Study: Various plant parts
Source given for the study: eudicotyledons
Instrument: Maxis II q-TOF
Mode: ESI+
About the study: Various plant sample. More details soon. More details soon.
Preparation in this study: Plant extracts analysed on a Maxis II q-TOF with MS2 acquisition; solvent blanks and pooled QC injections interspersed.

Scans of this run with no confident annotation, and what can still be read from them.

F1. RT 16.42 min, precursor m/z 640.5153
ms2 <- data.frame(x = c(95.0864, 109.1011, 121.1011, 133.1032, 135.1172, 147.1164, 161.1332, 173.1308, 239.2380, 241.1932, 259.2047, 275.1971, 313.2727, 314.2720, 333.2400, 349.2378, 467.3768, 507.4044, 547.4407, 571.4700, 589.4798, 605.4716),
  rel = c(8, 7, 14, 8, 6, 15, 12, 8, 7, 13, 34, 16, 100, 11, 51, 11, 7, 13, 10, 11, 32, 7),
  ion = c(NA, "C8H13+", NA, NA, "C10H15+", "C11H15+", NA, "C13H17+", NA, "C18H25+", "C18H27O+", NA, "C19H37O3+", NA, "C21H33O3+", "C21H33O4+", NA, "C31H55O5+ loss of C6H15NO2", NA, NA, NA, "C37H65O6+ loss of H2O + NH3"))
Result: Tentative composition C37H70NO7+. A better scan would help confirm this. Confidence 0.60.

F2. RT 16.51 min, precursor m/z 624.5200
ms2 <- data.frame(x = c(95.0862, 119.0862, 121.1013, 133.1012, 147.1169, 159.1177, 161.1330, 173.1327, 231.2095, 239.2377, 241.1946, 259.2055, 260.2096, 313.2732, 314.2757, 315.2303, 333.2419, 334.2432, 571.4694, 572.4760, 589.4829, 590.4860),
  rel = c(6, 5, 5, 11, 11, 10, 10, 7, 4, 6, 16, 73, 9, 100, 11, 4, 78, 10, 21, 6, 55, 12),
  ion = c("C7H11+", NA, NA, NA, "C11H15+", NA, "C12H17+", "C13H17+", "C17H27+", NA, "C18H25+", "C18H27O+", NA, "C19H37O3+", NA, "C21H31O2+", "C21H33O3+", NA, "C37H63O4+ loss of 2 H2O + NH3", NA, "C37H65O5+ loss of H2O + NH3", NA))
Result: Tentative composition C37H70NO6+.

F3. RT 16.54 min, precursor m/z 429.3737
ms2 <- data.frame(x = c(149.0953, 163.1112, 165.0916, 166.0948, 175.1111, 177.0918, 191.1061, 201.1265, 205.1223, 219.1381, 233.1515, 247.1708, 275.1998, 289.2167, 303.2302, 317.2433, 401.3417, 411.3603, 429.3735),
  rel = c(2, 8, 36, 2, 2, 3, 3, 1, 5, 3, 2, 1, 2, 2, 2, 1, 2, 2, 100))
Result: Ion formula C29H49O2+; adduct and structure open.

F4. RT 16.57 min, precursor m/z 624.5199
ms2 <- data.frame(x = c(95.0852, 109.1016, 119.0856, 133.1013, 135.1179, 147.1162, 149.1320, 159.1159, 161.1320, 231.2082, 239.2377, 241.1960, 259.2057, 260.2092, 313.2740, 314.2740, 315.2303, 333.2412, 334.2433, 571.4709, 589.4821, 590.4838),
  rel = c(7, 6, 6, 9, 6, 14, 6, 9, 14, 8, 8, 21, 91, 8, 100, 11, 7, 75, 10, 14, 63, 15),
  ion = c("C7H11+", "C8H13+", "C9H11+", NA, NA, "C11H15+", "C11H17+", "C12H15+", "C12H17+", NA, NA, NA, "C18H27O+", NA, "C19H37O3+", NA, "C21H31O2+", "C21H33O3+", NA, "C37H63O4+ loss of 2 H2O + NH3", "C37H65O5+ loss of H2O + NH3", NA))
Result: Tentative composition C37H70NO6+.

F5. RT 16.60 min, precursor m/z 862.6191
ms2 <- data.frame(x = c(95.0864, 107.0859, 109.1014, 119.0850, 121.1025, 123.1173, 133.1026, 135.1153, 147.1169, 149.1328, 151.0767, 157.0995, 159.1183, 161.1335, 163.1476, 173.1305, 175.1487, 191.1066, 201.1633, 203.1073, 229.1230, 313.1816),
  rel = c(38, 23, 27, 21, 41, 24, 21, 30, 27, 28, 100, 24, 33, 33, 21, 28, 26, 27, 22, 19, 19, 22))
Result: By mass alone: 163.1476 C12H19+, 149.1328 C11H17+, 147.1169 C11H15+, 123.1173 C9H15+, 119.0850 C9H11+, 109.1014 C8H13+, 107.0859 C8H11+. No confident formula. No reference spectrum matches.

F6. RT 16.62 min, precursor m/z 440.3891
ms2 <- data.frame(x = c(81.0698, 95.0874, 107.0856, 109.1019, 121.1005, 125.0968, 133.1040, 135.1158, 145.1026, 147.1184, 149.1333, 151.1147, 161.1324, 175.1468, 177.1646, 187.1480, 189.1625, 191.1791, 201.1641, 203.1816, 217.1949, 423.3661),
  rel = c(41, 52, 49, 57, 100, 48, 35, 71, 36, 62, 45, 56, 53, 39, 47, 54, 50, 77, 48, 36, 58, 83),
  ion = c("C6H9+", NA, "C8H11+", NA, NA, NA, NA, "C10H15+", NA, NA, NA, NA, "C12H17+", "C13H19+", NA, "C14H19+", "C14H21+", "C14H23+", "C15H21+", NA, "C16H25+", NA))
Result: Tentative composition C30H50NO+. This ion alone may not settle the call. Confidence 0.74.

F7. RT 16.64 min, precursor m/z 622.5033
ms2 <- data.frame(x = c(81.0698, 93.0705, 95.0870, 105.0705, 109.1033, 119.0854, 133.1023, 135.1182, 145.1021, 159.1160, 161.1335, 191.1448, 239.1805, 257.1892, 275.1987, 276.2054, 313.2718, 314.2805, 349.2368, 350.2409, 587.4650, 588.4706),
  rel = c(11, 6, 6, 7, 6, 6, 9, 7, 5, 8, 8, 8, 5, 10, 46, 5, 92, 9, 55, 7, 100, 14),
  ion = c("C6H9+", "C7H9+", NA, "C8H9+", NA, "C9H11+", NA, NA, NA, "C12H15+", NA, NA, NA, "C18H25O+", "C18H27O2+", NA, "C19H37O3+", NA, "C21H33O4+", NA, "C37H63O5+ loss of H2O + NH3", NA))
Result: Tentative composition C37H68NO6+.

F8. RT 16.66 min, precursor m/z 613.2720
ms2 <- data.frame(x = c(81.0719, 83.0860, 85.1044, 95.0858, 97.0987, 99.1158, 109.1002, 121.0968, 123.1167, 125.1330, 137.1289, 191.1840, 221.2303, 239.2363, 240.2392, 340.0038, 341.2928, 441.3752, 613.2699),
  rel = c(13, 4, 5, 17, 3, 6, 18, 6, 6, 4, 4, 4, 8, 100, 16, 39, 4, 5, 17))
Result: By mass alone: 123.1167 C9H15+, 109.1002 C8H13+, 99.1158 C7H15+, 95.0858 C7H11+. No confident formula. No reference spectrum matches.

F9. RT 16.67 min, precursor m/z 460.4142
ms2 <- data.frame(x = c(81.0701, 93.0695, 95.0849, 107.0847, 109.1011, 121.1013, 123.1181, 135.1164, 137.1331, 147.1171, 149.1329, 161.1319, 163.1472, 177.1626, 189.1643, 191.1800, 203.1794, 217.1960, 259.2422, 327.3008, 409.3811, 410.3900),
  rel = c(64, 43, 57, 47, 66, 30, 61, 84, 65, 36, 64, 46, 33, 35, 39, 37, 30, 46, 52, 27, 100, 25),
  ion = c("C6H9+", "C7H9+", "C7H11+", "C8H11+", "C8H13+", NA, NA, "C10H15+", NA, "C11H15+", "C11H17+", "C12H17+", "C12H19+", "C13H21+", "C14H21+", NA, "C15H23+", NA, "C19H31+", NA, NA, NA))
Result: Ion C30H54NO2+, likely [M+NH4]+ of C30H50O2; structure open. Likely class: Prenol lipids. Confidence 0.97.
Possible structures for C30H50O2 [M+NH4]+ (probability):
  CC(C)=CCCC(C)=CCCC(C)=CCCC=C(C)CCC=C(C)CC=CC(C)(C)OO (10%)
  C=C(C)C(CCC(C)=CCCC(C)=CCCC=C(C)CCC=C(C)CCC=C(C)C)OO (3%)
  C=C(CCC=C(C)CCC=C(C)C)C(CCC=C(C)CCC=C(C)CCC=C(C)C)OO (3%)
  C=C(CCC=C(C)C)C(CCC(C)=CCCC=C(C)CCC=C(C)CCC=C(C)C)OO (3%)
  not listed (81%)

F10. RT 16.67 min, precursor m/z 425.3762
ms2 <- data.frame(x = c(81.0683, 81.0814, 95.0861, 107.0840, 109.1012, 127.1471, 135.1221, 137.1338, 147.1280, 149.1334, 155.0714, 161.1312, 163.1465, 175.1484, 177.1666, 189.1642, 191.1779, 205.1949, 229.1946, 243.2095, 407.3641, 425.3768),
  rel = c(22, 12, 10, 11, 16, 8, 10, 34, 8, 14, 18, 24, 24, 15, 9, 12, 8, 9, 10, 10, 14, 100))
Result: Ion formula C30H49O+; adduct and structure open.

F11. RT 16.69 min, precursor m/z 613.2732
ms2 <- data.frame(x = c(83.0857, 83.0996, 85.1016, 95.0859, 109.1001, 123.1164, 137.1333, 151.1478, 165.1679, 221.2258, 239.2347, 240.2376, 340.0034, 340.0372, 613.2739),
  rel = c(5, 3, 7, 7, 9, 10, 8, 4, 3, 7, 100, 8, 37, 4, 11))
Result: By mass alone: 123.1164 C9H15+, 109.1001 C8H13+, 95.0859 C7H11+, 85.1016 C6H13+. No confident formula. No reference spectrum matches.

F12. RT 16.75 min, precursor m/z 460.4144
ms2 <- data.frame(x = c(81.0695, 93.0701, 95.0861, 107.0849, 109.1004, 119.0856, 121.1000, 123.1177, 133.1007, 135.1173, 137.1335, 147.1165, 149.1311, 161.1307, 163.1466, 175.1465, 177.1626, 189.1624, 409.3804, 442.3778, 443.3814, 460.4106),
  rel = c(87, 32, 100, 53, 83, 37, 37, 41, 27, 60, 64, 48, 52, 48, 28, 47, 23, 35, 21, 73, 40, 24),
  ion = c("C6H9+", "C7H9+", "C7H11+", "C8H11+", "C8H13+", "C9H11+", NA, NA, NA, "C10H15+", NA, "C11H15+", "C11H17+", NA, "C12H19+", "C13H19+", "C13H21+", "C14H21+", NA, "C30H50O2+•", NA, "C30H54NO2+ (precursor)"))
Result: Ion C30H54NO2+, likely [M+NH4]+ of C30H50O2; structure open. Confidence 0.87.

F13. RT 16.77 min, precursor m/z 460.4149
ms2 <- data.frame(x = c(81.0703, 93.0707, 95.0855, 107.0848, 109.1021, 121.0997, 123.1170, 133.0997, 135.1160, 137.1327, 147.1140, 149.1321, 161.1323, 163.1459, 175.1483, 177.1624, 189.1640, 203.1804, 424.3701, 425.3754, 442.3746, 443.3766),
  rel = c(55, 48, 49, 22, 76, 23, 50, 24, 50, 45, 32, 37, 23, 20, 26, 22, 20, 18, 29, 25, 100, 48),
  ion = c("C6H9+", NA, "C7H11+", "C8H11+", NA, NA, "C9H15+", NA, "C10H15+", "C10H17+", NA, "C11H17+", "C12H17+", NA, "C13H19+", "C13H21+", "C14H21+", NA, "C30H48O+•", "C30H49O+ loss of H2O + NH3", NA, NA))
Result: Ion C30H54NO2+, likely [M+NH4]+ of C30H50O2; structure open. Confidence 0.86.

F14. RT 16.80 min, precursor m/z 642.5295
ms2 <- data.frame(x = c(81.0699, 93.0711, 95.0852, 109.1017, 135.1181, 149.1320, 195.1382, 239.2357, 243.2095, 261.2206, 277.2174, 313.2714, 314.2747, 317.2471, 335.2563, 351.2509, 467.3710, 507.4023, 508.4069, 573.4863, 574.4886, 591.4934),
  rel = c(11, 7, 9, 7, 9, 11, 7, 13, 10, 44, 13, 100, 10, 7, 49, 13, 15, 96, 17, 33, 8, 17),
  ion = c("C6H9+", NA, "C7H11+", "C8H13+", NA, "C11H17+", "C12H19O2+", "C16H31O+", "C18H27+", "C18H29O+", NA, "C19H37O3+", NA, "C21H33O2+", "C21H35O3+", "C21H35O4+", "C28H51O5+ loss of C9H21NO2", NA, NA, NA, NA, NA))
Result: Tentative composition C37H72NO7+.

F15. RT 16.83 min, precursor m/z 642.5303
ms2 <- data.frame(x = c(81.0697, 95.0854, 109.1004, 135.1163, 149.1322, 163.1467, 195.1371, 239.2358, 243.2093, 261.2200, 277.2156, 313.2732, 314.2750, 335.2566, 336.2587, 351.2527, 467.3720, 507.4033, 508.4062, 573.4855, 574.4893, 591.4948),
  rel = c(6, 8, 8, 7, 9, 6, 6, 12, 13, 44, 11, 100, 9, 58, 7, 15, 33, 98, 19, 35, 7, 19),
  ion = c("C6H9+", "C7H11+", "C8H13+", "C10H15+", "C11H17+", "C12H19+", "C12H19O2+", "C16H31O+", "C18H27+", "C18H29O+", "C18H29O2+", "C19H37O3+", NA, "C21H35O3+", NA, "C21H35O4+", "C28H51O5+ loss of C9H21NO2", NA, NA, NA, NA, NA))
Result: Ion C37H72NO7+, likely [M+NH4]+ of C37H68O7; structure open. A better scan would help confirm this. Confidence 0.71.

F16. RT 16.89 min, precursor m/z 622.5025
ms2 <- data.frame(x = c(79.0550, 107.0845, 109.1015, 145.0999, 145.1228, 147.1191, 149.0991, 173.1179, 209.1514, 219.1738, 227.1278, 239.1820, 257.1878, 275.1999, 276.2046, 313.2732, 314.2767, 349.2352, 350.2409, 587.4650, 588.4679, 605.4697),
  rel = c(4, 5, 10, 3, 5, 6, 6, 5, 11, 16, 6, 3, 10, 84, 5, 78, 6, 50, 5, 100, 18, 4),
  ion = c("C6H7+", "C8H11+", "C8H13+", NA, "C8H17O2+", NA, NA, NA, NA, "C15H23O+", "C12H19O4+", NA, "C18H25O+", "C18H27O2+", NA, "C19H37O3+", NA, "C21H33O4+", NA, "C37H63O5+ loss of H2O + NH3", NA, NA))
Result: Tentative composition C37H68NO6+.

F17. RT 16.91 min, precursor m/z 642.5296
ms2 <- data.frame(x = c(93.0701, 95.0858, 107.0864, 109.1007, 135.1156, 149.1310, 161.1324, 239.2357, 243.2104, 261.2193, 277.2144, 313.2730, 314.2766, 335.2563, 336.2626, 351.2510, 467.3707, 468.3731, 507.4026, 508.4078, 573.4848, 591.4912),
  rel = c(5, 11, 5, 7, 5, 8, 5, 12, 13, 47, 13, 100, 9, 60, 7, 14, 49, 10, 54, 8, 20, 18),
  ion = c("C7H9+", "C7H11+", NA, "C8H13+", "C10H15+", "C11H17+", "C12H17+", "C16H31O+", "C18H27+", "C18H29O+", "C18H29O2+", "C19H37O3+", NA, "C21H35O3+", NA, "C21H35O4+", "C28H51O5+ loss of C9H21NO2", NA, NA, NA, NA, NA))
Result: Ion C37H72NO7+, likely [M+NH4]+ of C37H68O7; structure open. A better scan would help confirm this. Confidence 0.70.

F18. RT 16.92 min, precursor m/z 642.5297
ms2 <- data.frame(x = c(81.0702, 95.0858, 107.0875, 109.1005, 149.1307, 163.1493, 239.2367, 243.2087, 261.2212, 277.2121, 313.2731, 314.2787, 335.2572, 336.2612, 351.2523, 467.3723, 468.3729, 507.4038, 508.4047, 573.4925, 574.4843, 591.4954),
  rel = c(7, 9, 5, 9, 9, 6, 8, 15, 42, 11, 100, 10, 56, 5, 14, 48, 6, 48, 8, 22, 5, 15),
  ion = c("C6H9+", "C7H11+", NA, "C8H13+", NA, NA, "C16H31O+", "C18H27+", "C18H29O+", NA, "C19H37O3+", NA, "C21H35O3+", NA, "C21H35O4+", "C28H51O5+ loss of C9H21NO2", NA, NA, NA, NA, "C36H64NO4+ loss of CH8O3", NA))
Result: Tentative composition C37H72NO7+. A better scan would help confirm this. Confidence 0.72.

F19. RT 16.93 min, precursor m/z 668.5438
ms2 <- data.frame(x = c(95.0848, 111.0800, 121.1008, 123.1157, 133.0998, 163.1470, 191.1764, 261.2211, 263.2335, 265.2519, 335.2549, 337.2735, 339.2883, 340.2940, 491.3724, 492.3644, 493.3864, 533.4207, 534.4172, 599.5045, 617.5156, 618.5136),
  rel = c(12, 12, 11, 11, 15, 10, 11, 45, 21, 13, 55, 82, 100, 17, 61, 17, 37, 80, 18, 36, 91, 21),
  ion = c("C7H11+", "C7H11O+", NA, "C9H15+", NA, "C12H19+", NA, "C18H29O+", NA, "C18H33O+", "C21H35O3+", "C21H37O3+", "C21H39O3+", NA, NA, NA, "C30H53O5+ loss of C9H21NO2", NA, NA, NA, NA, NA))
Result: Tentative composition C39H74NO7+.

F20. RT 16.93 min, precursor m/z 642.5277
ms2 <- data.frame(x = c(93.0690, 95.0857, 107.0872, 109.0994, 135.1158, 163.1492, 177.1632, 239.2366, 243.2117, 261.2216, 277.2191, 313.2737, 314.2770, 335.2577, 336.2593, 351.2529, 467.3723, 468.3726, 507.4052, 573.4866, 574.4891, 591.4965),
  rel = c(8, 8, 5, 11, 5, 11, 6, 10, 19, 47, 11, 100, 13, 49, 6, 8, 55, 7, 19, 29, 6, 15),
  ion = c("C7H9+", "C7H11+", NA, NA, "C10H15+", NA, "C13H21+", "C16H31O+", NA, "C18H29O+", NA, "C19H37O3+", NA, "C21H35O3+", NA, "C21H35O4+", "C28H51O5+ loss of C9H21NO2", NA, NA, NA, NA, NA))
Result: Ion C37H72NO7+, likely [M+NH4]+ of C37H68O7; structure open. A better scan would help confirm this. Confidence 0.72.

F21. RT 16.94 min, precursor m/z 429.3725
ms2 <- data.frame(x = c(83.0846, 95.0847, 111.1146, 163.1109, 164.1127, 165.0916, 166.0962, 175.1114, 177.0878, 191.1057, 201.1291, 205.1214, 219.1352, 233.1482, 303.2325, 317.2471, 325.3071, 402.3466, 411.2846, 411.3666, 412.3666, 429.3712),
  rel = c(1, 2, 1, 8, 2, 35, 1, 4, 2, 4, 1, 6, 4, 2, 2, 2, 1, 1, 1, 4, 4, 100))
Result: Ion formula C29H49O2+; adduct and structure open. A better scan would help confirm this.

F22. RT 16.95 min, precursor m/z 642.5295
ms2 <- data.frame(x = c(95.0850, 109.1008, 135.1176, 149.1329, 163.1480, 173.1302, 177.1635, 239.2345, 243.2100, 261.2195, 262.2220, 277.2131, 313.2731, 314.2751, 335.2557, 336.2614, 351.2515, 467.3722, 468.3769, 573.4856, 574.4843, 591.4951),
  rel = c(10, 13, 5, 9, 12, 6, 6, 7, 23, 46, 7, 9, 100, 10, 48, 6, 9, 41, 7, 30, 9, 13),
  ion = c("C7H11+", "C8H13+", NA, "C11H17+", "C12H19+", NA, "C13H21+", "C16H31O+", "C18H27+", "C18H29O+", NA, NA, "C19H37O3+", NA, "C21H35O3+", NA, "C21H35O4+", "C28H51O5+ loss of C9H21NO2", NA, NA, "C36H64NO4+ loss of CH8O3", NA))
Result: Tentative composition C37H72NO7+. A better scan would help confirm this. Confidence 0.72.
